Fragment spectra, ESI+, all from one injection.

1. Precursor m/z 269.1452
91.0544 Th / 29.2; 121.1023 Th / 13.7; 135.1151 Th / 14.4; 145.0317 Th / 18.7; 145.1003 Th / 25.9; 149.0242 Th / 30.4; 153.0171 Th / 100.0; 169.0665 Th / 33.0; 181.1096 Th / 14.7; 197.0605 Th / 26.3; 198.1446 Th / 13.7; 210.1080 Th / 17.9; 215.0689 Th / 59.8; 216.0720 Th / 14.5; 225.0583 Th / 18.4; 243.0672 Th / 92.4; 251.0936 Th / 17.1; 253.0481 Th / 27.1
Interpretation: No confident match or formula. Retention time: 5.0 min.

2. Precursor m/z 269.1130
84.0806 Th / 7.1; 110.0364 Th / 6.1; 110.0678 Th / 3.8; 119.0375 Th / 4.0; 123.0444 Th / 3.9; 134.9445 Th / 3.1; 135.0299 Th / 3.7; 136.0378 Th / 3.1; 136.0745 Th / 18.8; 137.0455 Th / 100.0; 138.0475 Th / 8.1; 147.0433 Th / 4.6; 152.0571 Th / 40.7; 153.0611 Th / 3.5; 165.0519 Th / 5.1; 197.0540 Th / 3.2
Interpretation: Candidate ion formulas, none certain: C12H17N2O5+ 0.72. The first would be C12H16N2O5 as [M+H]+. If C12H17N2O5+: fragments: 147.0433 C9H7O2+, 136.0745 C8H10NO+, 84.0806 C5H10N+. Retention time: 1.0 min.

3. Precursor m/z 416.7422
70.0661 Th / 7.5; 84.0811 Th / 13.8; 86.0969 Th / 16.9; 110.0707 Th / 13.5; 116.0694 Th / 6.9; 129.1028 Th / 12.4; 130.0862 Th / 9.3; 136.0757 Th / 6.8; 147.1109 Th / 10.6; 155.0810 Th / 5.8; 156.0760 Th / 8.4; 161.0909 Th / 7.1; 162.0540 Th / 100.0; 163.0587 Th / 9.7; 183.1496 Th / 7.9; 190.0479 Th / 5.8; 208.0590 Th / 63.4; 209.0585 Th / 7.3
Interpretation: By mass alone: 161.0909 C6H13N2O3+, 136.0757 C8H10NO+, 130.0862 C6H12NO2+, 116.0694 C5H10NO2+, 86.0969 C5H12N+, 84.0811 C5H10N+. Often a marker: 86.0969 (leucine or isoleucine immonium); isomers are possible. Retention time: 3.4 min.

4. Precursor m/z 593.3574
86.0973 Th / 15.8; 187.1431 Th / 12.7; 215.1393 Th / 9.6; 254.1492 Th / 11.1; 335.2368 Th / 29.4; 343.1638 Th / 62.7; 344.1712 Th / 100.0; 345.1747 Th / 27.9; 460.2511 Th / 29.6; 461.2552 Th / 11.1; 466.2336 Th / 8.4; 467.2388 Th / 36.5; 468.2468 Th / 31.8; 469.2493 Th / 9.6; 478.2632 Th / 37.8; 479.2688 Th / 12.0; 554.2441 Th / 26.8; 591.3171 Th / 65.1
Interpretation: Unassigned. Retention time: 4.7 min.

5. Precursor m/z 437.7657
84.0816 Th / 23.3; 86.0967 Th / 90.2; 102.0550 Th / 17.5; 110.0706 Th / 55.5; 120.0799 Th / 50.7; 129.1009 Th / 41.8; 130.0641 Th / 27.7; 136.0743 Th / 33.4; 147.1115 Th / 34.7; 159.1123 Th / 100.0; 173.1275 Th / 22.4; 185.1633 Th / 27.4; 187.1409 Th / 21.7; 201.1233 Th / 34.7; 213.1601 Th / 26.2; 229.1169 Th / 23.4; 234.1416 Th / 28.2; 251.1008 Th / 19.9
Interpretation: By mass alone: 147.1115 C6H15N2O2+, 130.0641 C9H8N+, 120.0799 C8H10N+, 102.0550 C4H8NO2+, 86.0967 C5H12N+. Often a marker: 130.0641 (indole methylene), 120.0799 (phenylalanine immonium), 86.0967 (leucine or isoleucine immonium); isomers are possible. Retention time: 3.8 min.

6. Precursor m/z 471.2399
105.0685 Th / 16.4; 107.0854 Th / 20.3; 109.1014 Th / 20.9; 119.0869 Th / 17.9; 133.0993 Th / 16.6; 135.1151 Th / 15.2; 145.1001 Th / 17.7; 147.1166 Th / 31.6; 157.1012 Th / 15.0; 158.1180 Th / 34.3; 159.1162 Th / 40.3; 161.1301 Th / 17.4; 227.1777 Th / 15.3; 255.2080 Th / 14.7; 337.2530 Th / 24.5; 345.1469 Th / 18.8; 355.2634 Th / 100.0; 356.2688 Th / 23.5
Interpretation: Ion formula probably C24H39O7S+. Likely class: Steroids and steroid derivatives. Retention time: 5.1 min.
Peaks: 105.0685: C8H9+; 107.0854: C8H11+; 109.1014: C8H13+; 135.1151: C10H15+; 145.1001: C11H13+; 147.1166: C11H15+; 157.1012: C12H13+; 159.1162: C12H15+; 227.1777: C17H23+; 255.2080: C19H27+; 337.2530: C21H37OS+ (C3H2O6 lost); 355.2634: C21H39O2S+ (C3O5 lost)

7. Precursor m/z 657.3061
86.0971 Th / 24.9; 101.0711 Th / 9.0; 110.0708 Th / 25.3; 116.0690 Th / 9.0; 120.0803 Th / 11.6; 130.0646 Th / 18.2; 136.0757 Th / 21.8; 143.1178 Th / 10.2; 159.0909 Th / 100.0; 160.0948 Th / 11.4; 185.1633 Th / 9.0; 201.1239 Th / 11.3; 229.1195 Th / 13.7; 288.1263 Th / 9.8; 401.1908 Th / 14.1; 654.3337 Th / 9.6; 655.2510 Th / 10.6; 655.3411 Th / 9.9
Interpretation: By mass alone: 159.0909 C10H11N2+, 143.1178 C7H15N2O+, 136.0757 C8H10NO+, 130.0646 C9H8N+, 120.0803 C8H10N+, 116.0690 C5H10NO2+, 101.0711 C4H9N2O+, 86.0971 C5H12N+. Often a marker: 159.0909 (tryptophan immonium), 136.0757 (tyrosine immonium), 130.0646 (indole methylene); isomers are possible. Retention time: 4.3 min.

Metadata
Source: Mus musculus
MS platform: maXis
Preparation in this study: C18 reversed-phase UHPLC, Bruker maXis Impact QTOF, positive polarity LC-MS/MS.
Method: C18 reversed-phase UHPLC, positive mode, maXis Impact
Data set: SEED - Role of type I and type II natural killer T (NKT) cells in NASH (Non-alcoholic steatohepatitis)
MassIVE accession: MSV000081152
